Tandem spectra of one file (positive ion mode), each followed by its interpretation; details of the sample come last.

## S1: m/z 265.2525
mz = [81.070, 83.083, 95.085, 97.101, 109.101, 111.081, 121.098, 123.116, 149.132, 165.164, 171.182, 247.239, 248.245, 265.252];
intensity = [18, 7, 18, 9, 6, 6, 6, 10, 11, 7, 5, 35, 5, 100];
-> Composition C18H33O+; not identified further. Likely class: Fatty Acyls. This scan alone may not settle the call. RT 10.4 min.
Peak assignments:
- m/z 265.252 C18H33O+ precursor
- m/z 149.132 C11H17+
- m/z 123.116 C9H15+
- m/z 111.081 C7H11O+
- m/z 109.101 C8H13+
- m/z 97.101 C7H13+
- m/z 95.085 C7H11+
- m/z 81.070 C6H9+

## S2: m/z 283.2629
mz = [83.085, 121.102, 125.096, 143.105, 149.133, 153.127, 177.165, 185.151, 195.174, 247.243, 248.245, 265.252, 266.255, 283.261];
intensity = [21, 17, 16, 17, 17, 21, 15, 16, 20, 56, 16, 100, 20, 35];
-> Composition C18H35O2+; not identified further. This scan alone may not settle the call. RT 10.5 min.
Peak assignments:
- m/z 283.261 C18H35O2+ precursor
- m/z 265.252 C18H33O+ (loss of H2O)
- m/z 195.174 C13H23O+ (loss of C5H12O)
- m/z 153.127 C10H17O+
- m/z 149.133 C11H17+
- m/z 143.105 C8H15O2+
- m/z 125.096 C8H13O+
- m/z 121.102 C9H13+
- m/z 83.085 C6H11+

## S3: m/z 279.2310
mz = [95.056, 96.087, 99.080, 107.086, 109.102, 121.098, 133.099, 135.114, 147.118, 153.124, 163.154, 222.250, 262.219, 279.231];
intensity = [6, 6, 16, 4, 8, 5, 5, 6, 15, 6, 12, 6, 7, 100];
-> Composition C18H31O2+; not identified further. RT 10.3 min.

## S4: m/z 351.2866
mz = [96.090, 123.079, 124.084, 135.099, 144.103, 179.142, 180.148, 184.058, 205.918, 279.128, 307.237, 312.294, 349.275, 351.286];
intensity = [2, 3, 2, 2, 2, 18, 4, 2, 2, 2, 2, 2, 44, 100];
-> Composition C20H40NaO3+; not identified further. Another ion of the same compound would help confirm this. RT 10.3 min.

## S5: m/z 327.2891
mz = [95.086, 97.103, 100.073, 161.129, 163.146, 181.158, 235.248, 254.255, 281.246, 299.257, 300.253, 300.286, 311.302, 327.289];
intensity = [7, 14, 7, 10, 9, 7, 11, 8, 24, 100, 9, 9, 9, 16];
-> Likely formula C20H38O3 ([M+H]+, ion C20H39O3+). RT 10.6 min.
Ranked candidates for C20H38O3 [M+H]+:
- ethyl 8-(3-octyloxiran-2-yl)octanoate, CCCCCCCCC1OC1CCCCCCCC(=O)OCC (0.05)
- ethyl 8-oxooctadecanoate, CCCCCCCCCCC(=O)CCCCCCC(=O)OCC (0.04)
- ethyl 12-oxooctadecanoate, CCCCCCC(=O)CCCCCCCCCCC(=O)OCC (0.03)
- ethyl 10-oxooctadecanoate, CCCCCCCCC(=O)CCCCCCCCC(=O)OCC (0.03)
- none of these (0.85)
Peak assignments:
- m/z 327.289 C20H39O3+ precursor
- m/z 299.257 C18H35O3+ (loss of C2H4)
- m/z 281.246 C18H33O2+ (loss of C2H6O)
- m/z 181.158 C12H21O+
- m/z 95.086 C7H11+

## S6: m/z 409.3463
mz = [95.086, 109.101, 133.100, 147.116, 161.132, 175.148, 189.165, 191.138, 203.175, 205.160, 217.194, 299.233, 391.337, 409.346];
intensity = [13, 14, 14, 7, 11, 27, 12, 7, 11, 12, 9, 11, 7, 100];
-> Composition C29H45O+; not identified further. RT 10.2 min.

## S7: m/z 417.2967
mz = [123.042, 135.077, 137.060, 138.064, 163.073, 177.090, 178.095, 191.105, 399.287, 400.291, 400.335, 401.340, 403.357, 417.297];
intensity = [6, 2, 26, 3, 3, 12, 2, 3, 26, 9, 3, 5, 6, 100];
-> No annotation. RT 10.5 min.

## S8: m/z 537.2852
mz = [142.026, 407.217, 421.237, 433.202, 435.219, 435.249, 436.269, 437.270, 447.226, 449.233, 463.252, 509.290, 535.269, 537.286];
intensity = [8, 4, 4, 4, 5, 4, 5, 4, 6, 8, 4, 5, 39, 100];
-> Tentative composition C33H37N4O3+. RT 10.4 min.

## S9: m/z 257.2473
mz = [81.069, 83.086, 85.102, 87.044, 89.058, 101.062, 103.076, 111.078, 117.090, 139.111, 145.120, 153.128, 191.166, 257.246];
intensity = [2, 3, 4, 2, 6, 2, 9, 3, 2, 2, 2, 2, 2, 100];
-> Composition C16H33O2+; not identified further. May be an in-source fragment. RT 10.3 min.

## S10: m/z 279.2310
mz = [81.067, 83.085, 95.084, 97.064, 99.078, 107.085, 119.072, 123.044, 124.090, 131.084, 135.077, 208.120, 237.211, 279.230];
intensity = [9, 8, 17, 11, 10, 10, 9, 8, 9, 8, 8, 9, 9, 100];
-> Composition C18H31O2+; not identified further. RT 10.3 min.

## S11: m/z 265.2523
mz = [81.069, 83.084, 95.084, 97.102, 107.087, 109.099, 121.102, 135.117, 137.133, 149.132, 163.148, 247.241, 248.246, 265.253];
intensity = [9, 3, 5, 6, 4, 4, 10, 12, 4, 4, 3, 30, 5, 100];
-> Composition C18H33O+; not identified further. This scan alone may not settle the call. RT 10.4 min.
Peak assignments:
- m/z 265.253 C18H33O+ precursor
- m/z 247.241 C18H31+ (loss of H2O)
- m/z 163.148 C12H19+
- m/z 149.132 C11H17+
- m/z 137.133 C10H17+
- m/z 135.117 C10H15+
- m/z 97.102 C7H13+
- m/z 81.069 C6H9+

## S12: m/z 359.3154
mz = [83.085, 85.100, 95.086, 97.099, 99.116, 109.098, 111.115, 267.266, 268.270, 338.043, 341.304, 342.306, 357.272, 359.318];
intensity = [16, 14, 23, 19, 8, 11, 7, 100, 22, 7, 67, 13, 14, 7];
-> Tentatively the lipid MG 18:0 (C21H42O4, [M+H]+). RT 10.5 min.
Peak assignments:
- m/z 359.318 C21H43O4+ precursor
- m/z 341.304 C21H41O3+ (loss of H2O)
- m/z 267.266 C18H35O+ (loss of C3H8O3)
- m/z 99.116 C7H15+
- m/z 95.086 C7H11+
- m/z 85.100 C6H13+
- m/z 83.085 C6H11+

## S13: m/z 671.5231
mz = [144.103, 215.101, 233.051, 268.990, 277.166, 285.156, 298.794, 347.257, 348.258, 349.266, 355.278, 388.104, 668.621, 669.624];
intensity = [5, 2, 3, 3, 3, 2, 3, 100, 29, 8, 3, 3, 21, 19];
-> Tentative composition C42H71O6+. RT 10.2 min.
Peak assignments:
- m/z 347.257 C22H35O3+

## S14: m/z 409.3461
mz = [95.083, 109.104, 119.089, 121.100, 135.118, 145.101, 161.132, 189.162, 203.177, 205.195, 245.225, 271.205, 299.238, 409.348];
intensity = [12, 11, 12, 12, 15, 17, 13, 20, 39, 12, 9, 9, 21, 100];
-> Low-mass fragments fit 161.132 C12H17+, 145.101 C11H13+, 121.100 C9H13+. RT 10.2 min.

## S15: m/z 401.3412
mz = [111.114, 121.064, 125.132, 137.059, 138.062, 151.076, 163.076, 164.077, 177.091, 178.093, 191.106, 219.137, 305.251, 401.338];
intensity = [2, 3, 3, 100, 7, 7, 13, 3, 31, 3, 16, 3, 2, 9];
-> Likely formula C27H44O2 ([M+H]+, ion C27H45O2+). Likely class: Prenol lipids. This scan alone may not settle the call. RT 10.2 min.
Ranked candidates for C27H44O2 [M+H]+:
- CC(=CCCC(C)CCCC1(C)CCc2cc(O)cc(C)c2O1)CCCC(C)C (0.29)
- C=C(CCCC(C)CCCC(C)CCCC(C)C)CCC1=CC(=O)C=C(C)C1=O (0.04)
- none of these (0.67)
Peak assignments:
- m/z 401.338 C27H45O2+ precursor
- m/z 191.106 C12H15O2+
- m/z 137.059 C8H9O2+

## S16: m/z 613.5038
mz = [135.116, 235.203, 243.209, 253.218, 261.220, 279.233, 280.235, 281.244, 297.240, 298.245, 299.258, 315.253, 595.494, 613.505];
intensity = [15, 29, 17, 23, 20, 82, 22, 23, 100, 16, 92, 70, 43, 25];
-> Tentative composition C36H69O7+. Another ion of the same compound would help confirm this. RT 10.3 min.
Peak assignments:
- m/z 613.505 C36H69O7+ precursor
- m/z 315.253 C18H35O4+
- m/z 299.258 C18H35O3+
- m/z 297.240 C18H33O3+
- m/z 261.220 C18H29O+
- m/z 243.209 C18H27+
- m/z 135.116 C10H15+

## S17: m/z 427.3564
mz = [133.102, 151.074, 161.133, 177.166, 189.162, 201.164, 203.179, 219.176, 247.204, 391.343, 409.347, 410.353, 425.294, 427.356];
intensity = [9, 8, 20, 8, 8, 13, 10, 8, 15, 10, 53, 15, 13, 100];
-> Composition C29H47O2+; not identified further. RT 10.2 min.

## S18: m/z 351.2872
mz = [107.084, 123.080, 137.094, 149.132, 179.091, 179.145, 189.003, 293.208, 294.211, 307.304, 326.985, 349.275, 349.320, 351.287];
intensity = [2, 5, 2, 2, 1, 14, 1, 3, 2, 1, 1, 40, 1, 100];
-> Low-mass fragments fit 149.132 C11H17+, 123.080 C8H11O+. RT 10.4 min.

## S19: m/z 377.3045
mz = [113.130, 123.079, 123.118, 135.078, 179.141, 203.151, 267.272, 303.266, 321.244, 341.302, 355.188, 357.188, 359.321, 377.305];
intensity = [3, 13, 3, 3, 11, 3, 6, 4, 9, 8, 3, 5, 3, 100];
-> Composition C24H41O3+; not identified further. RT 10.5 min.

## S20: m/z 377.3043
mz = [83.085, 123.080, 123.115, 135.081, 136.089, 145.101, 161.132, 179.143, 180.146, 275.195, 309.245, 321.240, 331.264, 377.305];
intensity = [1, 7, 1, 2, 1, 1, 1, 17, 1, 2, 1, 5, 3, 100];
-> Tentative composition C24H41O3+. This scan alone may not settle the call. RT 10.4 min.
Peak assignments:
- m/z 377.305 C24H41O3+ precursor
- m/z 321.240 C20H33O3+ (loss of C4H8)
- m/z 179.143 C12H19O+
- m/z 161.132 C12H17+
- m/z 145.101 C11H13+
- m/z 135.081 C9H11O+
- m/z 123.115 C9H15+
- m/z 123.080 C8H11O+
- m/z 83.085 C6H11+

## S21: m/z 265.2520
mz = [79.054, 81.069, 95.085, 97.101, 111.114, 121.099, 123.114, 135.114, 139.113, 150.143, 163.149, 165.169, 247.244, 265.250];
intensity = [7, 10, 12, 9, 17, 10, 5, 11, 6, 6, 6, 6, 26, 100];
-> Low-mass fragments fit 97.101 C7H13+, 95.085 C7H11+, 79.054 C6H7+. RT 10.4 min.

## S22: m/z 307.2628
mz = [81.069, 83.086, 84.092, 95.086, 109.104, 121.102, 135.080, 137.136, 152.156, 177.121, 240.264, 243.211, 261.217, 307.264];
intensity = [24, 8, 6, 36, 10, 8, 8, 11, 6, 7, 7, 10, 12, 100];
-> Low-mass fragments fit 95.086 C7H11+, 83.086 C6H11+. RT 10.3 min.

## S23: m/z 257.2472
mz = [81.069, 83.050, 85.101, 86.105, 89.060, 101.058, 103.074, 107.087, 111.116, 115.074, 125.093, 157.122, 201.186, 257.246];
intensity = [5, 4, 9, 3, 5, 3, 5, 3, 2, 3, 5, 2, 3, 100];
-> Composition C16H33O2+; not identified further. May be an in-source fragment. RT 10.3 min.

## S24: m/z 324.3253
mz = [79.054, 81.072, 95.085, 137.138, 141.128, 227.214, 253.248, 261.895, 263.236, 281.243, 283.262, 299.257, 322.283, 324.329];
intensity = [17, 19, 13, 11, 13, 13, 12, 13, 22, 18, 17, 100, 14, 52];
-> Low-mass fragments fit 95.085 C7H11+, 79.054 C6H7+. RT 10.6 min.

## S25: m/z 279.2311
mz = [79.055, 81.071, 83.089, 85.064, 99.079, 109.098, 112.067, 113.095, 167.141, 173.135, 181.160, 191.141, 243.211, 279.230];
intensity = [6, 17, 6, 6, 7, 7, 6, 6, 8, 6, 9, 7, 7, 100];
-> Composition C18H31O2+; not identified further. RT 10.2 min.

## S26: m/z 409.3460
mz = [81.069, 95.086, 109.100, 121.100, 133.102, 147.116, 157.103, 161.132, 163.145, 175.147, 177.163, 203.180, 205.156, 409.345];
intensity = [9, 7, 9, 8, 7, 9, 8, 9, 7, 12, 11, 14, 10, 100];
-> Tentative composition C29H45O+. RT 10.2 min.
Peak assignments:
- m/z 409.345 C29H45O+ precursor
- m/z 177.163 C13H21+
- m/z 175.147 C13H19+
- m/z 161.132 C12H17+
- m/z 147.116 C11H15+
- m/z 121.100 C9H13+
- m/z 109.100 C8H13+
- m/z 95.086 C7H11+
- m/z 81.069 C6H9+

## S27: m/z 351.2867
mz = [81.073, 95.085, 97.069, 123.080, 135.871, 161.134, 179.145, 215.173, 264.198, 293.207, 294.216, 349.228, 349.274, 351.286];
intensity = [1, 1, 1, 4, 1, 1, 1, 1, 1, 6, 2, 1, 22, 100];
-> Composition C20H40NaO3+; not identified further. Another ion of the same compound would help confirm this. RT 10.4 min.

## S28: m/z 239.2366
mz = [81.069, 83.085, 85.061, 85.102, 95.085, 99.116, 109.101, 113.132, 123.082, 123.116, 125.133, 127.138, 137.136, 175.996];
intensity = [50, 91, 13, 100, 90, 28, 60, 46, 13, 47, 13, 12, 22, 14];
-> Low-mass fragments fit 123.116 C9H15+, 113.132 C8H17+, 109.101 C8H13+, 99.116 C7H15+, 95.085 C7H11+, 83.085 C6H11+, 81.069 C6H9+. RT 10.3 min.

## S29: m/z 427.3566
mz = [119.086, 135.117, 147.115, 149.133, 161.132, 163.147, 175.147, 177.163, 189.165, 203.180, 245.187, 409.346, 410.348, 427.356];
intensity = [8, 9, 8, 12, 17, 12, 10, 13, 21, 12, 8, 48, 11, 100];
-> Likely formula C29H46O2 ([M+H]+, ion C29H47O2+). This scan alone may not settle the call. RT 10.2 min.
Peak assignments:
- m/z 427.356 C29H47O2+ precursor
- m/z 409.346 C29H45O+ (loss of H2O)
- m/z 177.163 C13H21+
- m/z 175.147 C13H19+
- m/z 163.147 C12H19+
- m/z 161.132 C12H17+
- m/z 135.117 C10H15+
- m/z 119.086 C9H11+

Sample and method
Organism: Mus musculus
Mass spectrometer: Bruker impact HD (Q-TOF)
Preparation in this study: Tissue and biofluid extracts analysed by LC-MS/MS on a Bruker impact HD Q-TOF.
Time: embryonic day 17.5
Title: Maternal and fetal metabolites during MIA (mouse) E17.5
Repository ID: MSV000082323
